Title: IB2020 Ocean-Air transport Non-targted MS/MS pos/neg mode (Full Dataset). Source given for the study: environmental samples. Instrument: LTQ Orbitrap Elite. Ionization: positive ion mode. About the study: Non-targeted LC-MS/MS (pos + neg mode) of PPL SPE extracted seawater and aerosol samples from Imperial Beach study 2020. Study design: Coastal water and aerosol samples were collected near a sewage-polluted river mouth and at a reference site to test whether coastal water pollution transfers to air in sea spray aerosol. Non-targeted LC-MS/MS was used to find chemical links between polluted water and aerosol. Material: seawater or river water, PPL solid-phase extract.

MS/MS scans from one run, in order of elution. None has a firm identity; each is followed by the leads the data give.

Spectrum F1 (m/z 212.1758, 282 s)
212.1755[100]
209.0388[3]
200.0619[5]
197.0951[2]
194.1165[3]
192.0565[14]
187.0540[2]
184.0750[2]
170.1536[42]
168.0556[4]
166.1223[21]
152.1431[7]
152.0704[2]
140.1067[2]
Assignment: Tentative composition C11H22N3O+.

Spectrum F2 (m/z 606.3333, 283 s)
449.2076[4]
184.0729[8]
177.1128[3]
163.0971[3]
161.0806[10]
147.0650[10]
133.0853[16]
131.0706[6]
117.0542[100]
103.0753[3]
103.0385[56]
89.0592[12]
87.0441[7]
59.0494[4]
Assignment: [M+NH4]+ of C25H48O15, probably COC(=O)COCCOCCOCCOCCOCCOCCOCCOCCOCCOCCOCC(=O)O. Class: Carboxylic acids and derivatives.
Structure candidates for C25H48O15 [M+NH4]+, most likely first: COC(=O)COCCOCCOCCOCCOCCOCCOCCOCCOCCOCCOCC(=O)O: 71% | none of these: 29%

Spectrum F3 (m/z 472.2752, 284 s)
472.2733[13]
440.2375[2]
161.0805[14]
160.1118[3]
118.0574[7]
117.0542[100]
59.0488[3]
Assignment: C20H42NO11+; most likely C20H38O11 as [M+NH4]+. No structure assigned.
Structure candidates for C20H38O11 [M+NH4]+, most likely first: CCOC(=O)CCOCCOCCOCCOCCOCCOCCOCC(=O)OC: 10% | COC(=O)COCCOCCOCCOCCOCCOCCOCCOCC(C)=O (in silico): 5% | COC(=O)CCCOCCOCCOCCOCCOCCOCCOCC(=O)OC (in silico): 3% | none of these: 82%

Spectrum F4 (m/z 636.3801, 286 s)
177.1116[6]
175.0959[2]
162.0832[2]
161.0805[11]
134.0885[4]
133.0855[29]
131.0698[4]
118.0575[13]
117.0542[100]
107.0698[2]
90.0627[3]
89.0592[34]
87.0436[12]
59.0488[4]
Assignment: [M+NH4]+ of C27H54O15, probably COC(=O)COCCOCCOCCOCCOCCOCCOCCOCCOCCOCCOCCOCCO. Class: Carboxylic acids and derivatives.
Structure candidates for C27H54O15 [M+NH4]+, most likely first: COC(=O)COCCOCCOCCOCCOCCOCCOCCOCCOCCOCCOCCOCCO: 73% | O=C(O)CCOCCOCCOCCOCCOCCOCCOCCOCCOCCOCCOCCOCCO: 6% | none of these: 21%

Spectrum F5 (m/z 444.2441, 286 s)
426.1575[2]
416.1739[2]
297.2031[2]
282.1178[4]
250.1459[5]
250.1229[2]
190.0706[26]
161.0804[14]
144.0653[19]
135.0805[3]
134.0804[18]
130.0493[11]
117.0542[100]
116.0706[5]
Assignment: Tentative composition C18H38NO11+. Class: Carboxylic acids and derivatives.

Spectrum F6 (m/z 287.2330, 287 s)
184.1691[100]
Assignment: Tentative composition C15H31N2O3+.
Structure candidates for C15H30N2O3 [M+H]+, most likely first: carboxymethyl-dimethyl-[3-(octanoylamino)propyl]azanium, CCCCCCCC(=O)NCCC[N+](C)(C)CC(=O)[O-]: 49% | none of these: 51%

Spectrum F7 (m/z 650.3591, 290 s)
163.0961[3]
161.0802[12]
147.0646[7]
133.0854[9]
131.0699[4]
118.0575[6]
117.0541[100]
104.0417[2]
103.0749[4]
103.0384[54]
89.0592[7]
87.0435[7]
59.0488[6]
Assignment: Main product ions: 161.0802 C7H13O4+, 133.0854 C6H13O3+, 117.0541 C5H9O3+, 103.0384 C4H7O3+. [M+NH4]+ of C27H52O16, probably COC(=O)COCCOCCOCCOCCOCCOCCOCCOCCOCCOCCOCCOCC(=O)O. Class: Carboxylic acids and derivatives.
Structure candidates for C27H52O16 [M+NH4]+, most likely first: COC(=O)COCCOCCOCCOCCOCCOCCOCCOCCOCCOCCOCCOCC(=O)O: 71% | none of these: 29%

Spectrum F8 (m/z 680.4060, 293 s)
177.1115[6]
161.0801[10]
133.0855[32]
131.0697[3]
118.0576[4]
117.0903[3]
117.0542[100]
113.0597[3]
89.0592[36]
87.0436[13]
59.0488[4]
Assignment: [M+NH4]+ of C29H58O16; best candidate, uncertain: COC(=O)COCCOCCOCCOCCOCCOCCOCCOCCOCCOCCOCCOCCOCCO. Class: Carboxylic acids and derivatives.
Structure candidates for C29H58O16 [M+NH4]+, most likely first: COC(=O)COCCOCCOCCOCCOCCOCCOCCOCCOCCOCCOCCOCCOCCO: 69% | O=C(O)CCOCCOCCOCCOCCOCCOCCOCCOCCOCCOCCOCCOCCOCCO: 3% | none of these: 28%

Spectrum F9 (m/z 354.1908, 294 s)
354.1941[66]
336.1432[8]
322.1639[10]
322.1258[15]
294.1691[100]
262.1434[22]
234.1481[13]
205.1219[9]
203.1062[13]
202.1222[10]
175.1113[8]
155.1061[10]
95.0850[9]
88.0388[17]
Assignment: Precursor loses C2H4O2 to 294.1691. Small ions: 155.1061 C9H15O2+, 95.0850 C7H11+, 88.0388 C3H6NO2+. Candidate ion formulas, none certain: C18H28NO6+ 0.89. Top candidate: [M+H]+ of C18H27NO6.

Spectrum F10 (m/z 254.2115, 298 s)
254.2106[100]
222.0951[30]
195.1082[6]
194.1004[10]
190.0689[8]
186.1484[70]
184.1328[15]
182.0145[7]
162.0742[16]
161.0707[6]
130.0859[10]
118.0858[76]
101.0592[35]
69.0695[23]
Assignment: Precursor loses C5H8 to 186.1484. Tentative composition C15H28NO2+.

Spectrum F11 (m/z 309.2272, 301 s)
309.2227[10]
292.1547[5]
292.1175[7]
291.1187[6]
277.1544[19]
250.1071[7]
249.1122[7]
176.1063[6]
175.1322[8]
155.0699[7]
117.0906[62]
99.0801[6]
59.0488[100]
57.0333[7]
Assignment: Likely PPG (5), CC(O)COC(C)COC(C)COC(C)COC(C)CO or a close isomer (C15H32O6, [M+H]+). This scan alone may not settle the call.
Structure candidates for C15H32O6 [M+H]+, most likely first: PPG (5), CC(O)COC(C)COC(C)COC(C)COC(C)CO: 43% | CC(O)COC(C)COCC(C)OCC(C)OCC(C)O: 7% | none of these: 50%

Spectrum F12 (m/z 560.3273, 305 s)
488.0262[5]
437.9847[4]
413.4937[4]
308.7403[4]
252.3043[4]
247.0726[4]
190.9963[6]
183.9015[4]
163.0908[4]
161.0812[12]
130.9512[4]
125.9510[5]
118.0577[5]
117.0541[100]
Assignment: C24H50NO13+; most likely C24H46O13 as [M+NH4]+. No structure assigned. This scan alone may not settle the call.
Structure candidates for C24H46O13 [M+NH4]+, most likely first: CCOC(=O)CCOCCOCCOCCOCCOCCOCCOCCOCCOCC(=O)OC: 9% | COC(=O)CCCOCCOCCOCCOCCOCCOCCOCCOCCOCC(=O)OC (in silico): 4% | COC(=O)COCCOCCOCCOCCOCCOCCOCCOCCOCCOCC(C)=O (in silico): 3% | none of these: 84%

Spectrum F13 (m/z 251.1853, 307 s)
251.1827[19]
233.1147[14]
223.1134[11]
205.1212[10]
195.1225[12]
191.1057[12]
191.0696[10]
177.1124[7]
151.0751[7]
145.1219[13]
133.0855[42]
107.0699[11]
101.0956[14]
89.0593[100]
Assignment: Precursor loses C4H8 to 195.1225. Main product ions: 133.0855 C6H13O3+, 101.0956 C6H13O+, 89.0593 C4H9O2+. [M+H]+ of C12H26O5; best candidate, uncertain: Tetraethyleneglycol monobutyl ether, CCCCOCCOCCOCCOCCO. Class: Organooxygen compounds.
Structure candidates for C12H26O5 [M+H]+, most likely first: Tetraethyleneglycol monobutyl ether, CCCCOCCOCCOCCOCCO: 68% | none of these: 32%

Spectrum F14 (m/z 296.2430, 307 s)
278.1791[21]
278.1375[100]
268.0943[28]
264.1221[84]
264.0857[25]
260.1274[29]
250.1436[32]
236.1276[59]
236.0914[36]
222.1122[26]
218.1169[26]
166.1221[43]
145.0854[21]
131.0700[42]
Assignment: The ion is C14H34NO5+. This scan alone may not settle the call.

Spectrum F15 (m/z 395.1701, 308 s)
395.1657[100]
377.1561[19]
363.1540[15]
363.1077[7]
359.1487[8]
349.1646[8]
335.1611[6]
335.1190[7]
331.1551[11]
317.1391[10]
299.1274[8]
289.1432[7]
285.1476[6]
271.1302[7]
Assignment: Precursor loses 2 H2O to 359.1487, CH2O2 to 349.1646.
